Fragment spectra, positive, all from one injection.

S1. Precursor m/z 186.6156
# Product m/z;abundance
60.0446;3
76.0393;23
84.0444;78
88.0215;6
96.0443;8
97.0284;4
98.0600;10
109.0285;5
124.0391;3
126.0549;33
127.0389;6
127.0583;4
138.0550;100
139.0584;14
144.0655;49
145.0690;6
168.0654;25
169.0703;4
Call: Unassigned. Observed at 1.8 min.

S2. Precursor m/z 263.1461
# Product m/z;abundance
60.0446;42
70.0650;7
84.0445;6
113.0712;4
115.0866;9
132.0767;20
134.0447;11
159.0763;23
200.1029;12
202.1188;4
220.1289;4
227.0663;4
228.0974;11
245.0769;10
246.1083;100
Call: Ion formula probably C8H19N6O4+. A better scan would help confirm this. Observed at 1.9 min.

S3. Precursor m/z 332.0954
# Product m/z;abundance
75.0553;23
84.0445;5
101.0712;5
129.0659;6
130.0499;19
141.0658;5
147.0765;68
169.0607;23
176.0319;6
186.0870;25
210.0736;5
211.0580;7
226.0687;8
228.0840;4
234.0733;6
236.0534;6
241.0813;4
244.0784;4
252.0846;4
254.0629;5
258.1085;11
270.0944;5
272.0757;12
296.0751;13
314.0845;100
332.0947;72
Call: Tentatively N-acetylneuraminate, CC(=O)NC1C(O)CC(O)(C(=O)O)OC1C(O)C(O)CO (C11H19NO9, [M+Na]+). Estimated probability 0.56. Observed at 1.9 min.
Chance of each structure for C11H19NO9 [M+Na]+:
- N-acetylneuraminate, CC(=O)NC1C(O)CC(O)(C(=O)O)OC1C(O)C(O)CO, p=0.56
- none of these, p=0.44
Fragment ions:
- 84.0445: C4H6NO+
- 130.0499: C5H8NO3+
- 210.0736: C8H13NNaO4+
- 211.0580: C8H12NaO5+
- 226.0687: C8H13NNaO5+
- 252.0846: C10H15NNaO5+ loss of CH4O4
- 254.0629: C9H13NNaO6+ loss of C2H6O3
- 270.0944: C10H17NNaO6+ loss of CH2O3
- 272.0757: C11H14NO7+ loss of H5NaO2
- 314.0845: C11H17NNaO8+ loss of H2O
- 332.0947: C11H19NNaO9+ (precursor)

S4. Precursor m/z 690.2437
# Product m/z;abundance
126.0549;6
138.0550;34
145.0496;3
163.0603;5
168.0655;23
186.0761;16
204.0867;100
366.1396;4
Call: Ion formula probably C26H44NO20+. Class: Organooxygen compounds. Estimated probability 0.82. Observed at 1.9 min.
Fragment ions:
- 126.0549: C6H8NO2+
- 138.0550: C7H8NO2+
- 163.0603: C6H11O5+
- 168.0655: C8H10NO3+
- 186.0761: C8H12NO4+
- 204.0867: C8H14NO5+
- 366.1396: C14H24NO10+

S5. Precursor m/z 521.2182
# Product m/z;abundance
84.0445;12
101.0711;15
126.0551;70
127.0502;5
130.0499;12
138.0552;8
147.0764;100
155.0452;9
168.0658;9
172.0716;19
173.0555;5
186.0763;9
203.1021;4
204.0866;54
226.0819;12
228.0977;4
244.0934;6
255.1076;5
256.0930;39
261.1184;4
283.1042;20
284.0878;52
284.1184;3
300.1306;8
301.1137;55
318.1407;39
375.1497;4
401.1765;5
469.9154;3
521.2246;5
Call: By mass alone: 173.0555 C6H9N2O4+, 172.0716 C6H10N3O3+, 168.0658 C8H10NO3+, 155.0452 C6H7N2O3+, 147.0764 C5H11N2O3+, 138.0552 C7H8NO2+, 130.0499 C5H8NO3+, 127.0502 C5H7N2O2+, 126.0551 C6H8NO2+, 101.0711 C4H9N2O+, 84.0445 C4H6NO+. Observed at 1.9 min.

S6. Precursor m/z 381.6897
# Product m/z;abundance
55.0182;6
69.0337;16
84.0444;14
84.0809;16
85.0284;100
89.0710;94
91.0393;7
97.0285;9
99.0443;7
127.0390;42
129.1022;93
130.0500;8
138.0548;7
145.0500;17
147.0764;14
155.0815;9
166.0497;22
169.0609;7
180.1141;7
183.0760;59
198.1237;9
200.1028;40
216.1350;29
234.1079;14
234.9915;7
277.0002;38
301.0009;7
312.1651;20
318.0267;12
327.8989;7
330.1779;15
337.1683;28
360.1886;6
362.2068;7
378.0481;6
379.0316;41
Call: By mass alone: 169.0609 C7H9N2O3+, 155.0815 C7H11N2O2+, 147.0764 C5H11N2O3+, 138.0548 C7H8NO2+, 130.0500 C5H8NO3+, 129.1022 C6H13N2O+, 127.0390 C6H7O3+, 99.0443 C5H7O2+, 97.0285 C5H5O2+, 91.0393 C3H7O3+, 89.0710 C3H9N2O+, 85.0284 C4H5O2+, 84.0809 C5H10N+, 84.0444 C4H6NO+, 69.0337 C4H5O+, 55.0182 C3H3O+. Commonly read as 84.0809 (lysine or pipecolate immonium), though other structures fit. Observed at 2.0 min.

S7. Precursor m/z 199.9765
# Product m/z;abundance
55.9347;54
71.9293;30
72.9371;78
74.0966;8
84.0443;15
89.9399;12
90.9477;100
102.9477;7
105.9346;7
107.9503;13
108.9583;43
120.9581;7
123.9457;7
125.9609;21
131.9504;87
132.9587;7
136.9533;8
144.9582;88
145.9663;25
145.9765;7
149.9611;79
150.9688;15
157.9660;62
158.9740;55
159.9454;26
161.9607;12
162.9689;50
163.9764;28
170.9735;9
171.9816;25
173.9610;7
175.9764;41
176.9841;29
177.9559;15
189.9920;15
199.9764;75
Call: Likely inorganic or metal-containing ion. Estimated probability 0.65. Observed at 2.2 min.

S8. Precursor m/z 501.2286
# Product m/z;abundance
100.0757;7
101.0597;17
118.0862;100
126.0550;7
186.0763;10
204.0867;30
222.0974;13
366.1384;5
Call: Formula candidates: C19H37N2O13+ (85% of fragment height). Assuming C19H37N2O13+: main product ions: 366.1384 C14H24NO10+, 222.0974 C8H16NO6+, 204.0867 C8H14NO5+, 186.0763 C8H12NO4+, 126.0550 C6H8NO2+, 118.0862 C5H12NO2+, 101.0597 C5H9O2+, 100.0757 C5H10NO+. Observed at 2.2 min.

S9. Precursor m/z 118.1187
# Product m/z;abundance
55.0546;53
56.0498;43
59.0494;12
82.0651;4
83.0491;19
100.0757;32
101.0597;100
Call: Not annotated. Observed at 2.2 min.

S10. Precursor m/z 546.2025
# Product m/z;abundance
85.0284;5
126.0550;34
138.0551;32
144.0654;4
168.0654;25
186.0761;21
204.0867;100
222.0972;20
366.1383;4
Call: Tentatively beta-Galp-(1->4)-Glcp-(1->3)-GalpNAc, CC(=O)NC1C(O)OC(CO)C(O)C1OC1OC(CO)C(OC2OC(CO)C(O)C(O)C2O)C(O)C1O or a related isomer (C20H35NO16, [M+H]+). Class: Organooxygen compounds. Estimated probability 0.52. Observed at 2.2 min.
Fragment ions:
- 85.0284: C4H5O2+
- 126.0550: C6H8NO2+
- 138.0551: C7H8NO2+
- 144.0654: C6H10NO3+
- 168.0654: C8H10NO3+
- 186.0761: C8H12NO4+
- 204.0867: C8H14NO5+
- 222.0972: C8H16NO6+
- 366.1383: C14H24NO10+

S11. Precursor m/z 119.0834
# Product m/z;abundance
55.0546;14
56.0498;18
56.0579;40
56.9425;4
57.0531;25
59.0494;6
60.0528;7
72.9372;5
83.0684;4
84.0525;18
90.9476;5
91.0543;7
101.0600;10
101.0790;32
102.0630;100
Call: By mass alone: 59.0494 C3H7O+, 56.0498 C3H6N+, 55.0546 C4H7+. Observed at 2.3 min.

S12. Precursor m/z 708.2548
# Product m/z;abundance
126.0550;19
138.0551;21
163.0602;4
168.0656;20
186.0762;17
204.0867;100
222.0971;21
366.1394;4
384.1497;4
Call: Tentatively (a-mannosyl)2-b-mannosyl-N-acetylglucosamine, CC(=O)NC1C(O)OC(CO)C(OC2OC(CO)C(O)C(OC3OC(CO)C(O)C(OC4OC(CO)C(O)C(O)C4O)C3O)C2O)C1O or a related isomer (C26H45NO21, [M+H]+). Class: Organooxygen compounds. Estimated probability 0.53. Observed at 2.3 min.
Fragment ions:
- 126.0550: C6H8NO2+
- 138.0551: C7H8NO2+
- 168.0656: C8H10NO3+
- 186.0762: C8H12NO4+
- 204.0867: C8H14NO5+
- 222.0971: C8H16NO6+
- 366.1394: C14H24NO10+
- 384.1497: C14H26NO11+

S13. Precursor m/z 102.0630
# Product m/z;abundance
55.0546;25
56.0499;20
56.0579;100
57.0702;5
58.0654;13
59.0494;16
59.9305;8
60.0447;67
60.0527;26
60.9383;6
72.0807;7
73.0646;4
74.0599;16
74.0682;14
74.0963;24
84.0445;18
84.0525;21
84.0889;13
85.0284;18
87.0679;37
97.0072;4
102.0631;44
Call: Ion formula C5H9O2+; adduct and structure open. What was isolated is the M+1 isotope of that ion. Observed at 2.3 min.

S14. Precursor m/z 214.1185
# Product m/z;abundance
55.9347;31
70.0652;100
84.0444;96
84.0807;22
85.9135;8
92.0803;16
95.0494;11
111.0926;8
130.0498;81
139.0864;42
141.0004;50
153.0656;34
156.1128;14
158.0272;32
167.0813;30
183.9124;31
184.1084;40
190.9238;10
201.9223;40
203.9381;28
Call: Ion formula probably C9H16N3O3+. Estimated probability 0.78. Observed at 2.3 min.
Fragment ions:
- 70.0652: C4H8N+
- 84.0444: C4H6NO+
- 84.0807: C5H10N+
- 95.0494: C6H7O+
- 111.0926: C6H11N2+
- 130.0498: C5H8NO3+ loss of C4H8N2
- 139.0864: C7H11N2O+ loss of C2H5NO2
- 153.0656: C7H9N2O2+ loss of C2H7NO
- 156.1128: C7H14N3O+ loss of C2H2O2
- 167.0813: C8H11N2O2+ loss of CH5NO
- 184.1084: C8H14N3O2+ loss of CH2O

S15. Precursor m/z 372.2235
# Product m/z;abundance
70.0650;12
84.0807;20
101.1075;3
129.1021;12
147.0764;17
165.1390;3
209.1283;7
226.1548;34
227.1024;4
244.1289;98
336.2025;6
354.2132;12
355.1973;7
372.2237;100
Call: Tentatively Lys-Pro-Gln, NCCCCC(N)C(=O)N1CCCC1C(=O)NC(CCC(N)=O)C(=O)O or a related isomer (C16H29N5O5, [M+H]+). Class: Polypeptides. Estimated probability 0.54. Observed at 2.4 min.
Chance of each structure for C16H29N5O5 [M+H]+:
- Lys-Pro-Gln, NCCCCC(N)C(=O)N1CCCC1C(=O)NC(CCC(N)=O)C(=O)O, p=0.54
- none of these, p=0.46
Fragment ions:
- 70.0650: C4H8N+
- 84.0807: C5H10N+
- 129.1021: C6H13N2O+
- 147.0764: C5H11N2O3+
- 209.1283: C11H17N2O2+
- 226.1548: C11H20N3O2+
- 227.1024: C10H15N2O4+
- 244.1289: C10H18N3O4+
- 336.2025: C16H26N5O3+ loss of 2 H2O
- 354.2132: C16H28N5O4+ loss of H2O
- 355.1973: C16H27N4O5+ loss of NH3
- 372.2237: C16H30N5O5+ (precursor)

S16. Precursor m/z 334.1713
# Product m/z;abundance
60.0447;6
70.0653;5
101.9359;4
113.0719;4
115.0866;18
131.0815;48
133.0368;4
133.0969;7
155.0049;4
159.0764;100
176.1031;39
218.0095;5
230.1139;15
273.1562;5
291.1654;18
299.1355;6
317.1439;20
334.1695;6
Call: Ion formula probably C12H24N5O6+. Estimated probability 0.74. Observed at 2.5 min.
Fragment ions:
- 60.0447: C2H6NO+
- 70.0653: C4H8N+
- 115.0866: C5H11N2O+
- 131.0815: C5H11N2O2+
- 133.0969: C5H13N2O2+
- 159.0764: C6H11N2O3+
- 176.1031: C6H14N3O3+
- 230.1139: C9H16N3O4+
- 273.1562: C11H21N4O4+ loss of CH3NO2
- 291.1654: C11H23N4O5+ loss of HNCO
- 299.1355: C12H19N4O5+ loss of H2O + NH3
- 334.1695: C12H24N5O6+ (precursor)

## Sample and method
Organism: Homo sapiens
Preparation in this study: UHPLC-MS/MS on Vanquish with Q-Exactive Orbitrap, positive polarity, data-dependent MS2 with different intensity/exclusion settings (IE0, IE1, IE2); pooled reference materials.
Material: saliva
Method: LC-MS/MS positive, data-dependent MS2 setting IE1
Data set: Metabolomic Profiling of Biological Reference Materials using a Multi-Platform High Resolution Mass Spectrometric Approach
